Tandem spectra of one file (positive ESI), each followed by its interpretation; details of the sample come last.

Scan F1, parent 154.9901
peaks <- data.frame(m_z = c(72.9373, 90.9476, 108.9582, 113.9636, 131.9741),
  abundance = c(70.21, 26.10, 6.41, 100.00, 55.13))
Reads as inorganic or metal-containing ion. Observed at 16.0 min.

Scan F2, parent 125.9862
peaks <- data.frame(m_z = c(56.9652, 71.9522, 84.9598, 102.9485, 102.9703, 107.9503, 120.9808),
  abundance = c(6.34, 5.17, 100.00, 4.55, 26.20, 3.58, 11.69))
Reads as calcium adduct ion (CaC3H4NO2+). Observed at 15.6 min.

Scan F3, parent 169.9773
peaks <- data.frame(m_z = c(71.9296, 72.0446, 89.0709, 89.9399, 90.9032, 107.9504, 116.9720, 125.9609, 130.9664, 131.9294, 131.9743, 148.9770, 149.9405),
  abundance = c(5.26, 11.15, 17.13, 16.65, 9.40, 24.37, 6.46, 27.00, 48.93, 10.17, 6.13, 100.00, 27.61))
Reads as inorganic or metal-containing ion. Observed at 15.6 min.

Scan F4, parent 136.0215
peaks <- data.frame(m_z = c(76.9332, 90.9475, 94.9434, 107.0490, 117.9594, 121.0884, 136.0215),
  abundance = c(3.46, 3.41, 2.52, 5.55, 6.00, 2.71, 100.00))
Reads as inorganic or metal-containing ion. Observed at 15.6 min.

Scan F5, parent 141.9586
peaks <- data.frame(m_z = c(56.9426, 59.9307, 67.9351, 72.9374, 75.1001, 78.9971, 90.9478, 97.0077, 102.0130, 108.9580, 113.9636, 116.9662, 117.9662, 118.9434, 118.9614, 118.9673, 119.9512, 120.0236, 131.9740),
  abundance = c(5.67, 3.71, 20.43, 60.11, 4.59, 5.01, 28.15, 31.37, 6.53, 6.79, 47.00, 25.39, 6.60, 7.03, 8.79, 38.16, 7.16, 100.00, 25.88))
Reads as inorganic or metal-containing ion. Observed at 15.7 min.

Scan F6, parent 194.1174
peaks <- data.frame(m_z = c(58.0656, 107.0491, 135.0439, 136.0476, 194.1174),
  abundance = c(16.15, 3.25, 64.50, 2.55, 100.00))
[M]+ of C11H16NO2; a weak lead is (4-carboxyphenyl)methyl-trimethylazanium, C[N+](C)(C)Cc1ccc(C(=O)O)cc1 or something close to it. Observed at 15.8 min.
Assigned peaks: 58.0656: C3H8N+ | 107.0491: C7H7O+ | 135.0439: C8H7O2+ | 194.1174: C11H16NO2+ precursor
Possible structures for C11H16NO2 [M]+ (probability): (4-carboxyphenyl)methyl-trimethylazanium, C[N+](C)(C)Cc1ccc(C(=O)O)cc1 0.35 | (3-carboxyphenyl)methyl-trimethylazanium, C[N+](C)(C)Cc1cccc(C(=O)O)c1 0.06 | none of these 0.59

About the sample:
MS platform: Q Exactive
Run type: blank
Method: C18 positive mode Q Exactive
Study: ONR Primary - Human-Plasma
MassIVE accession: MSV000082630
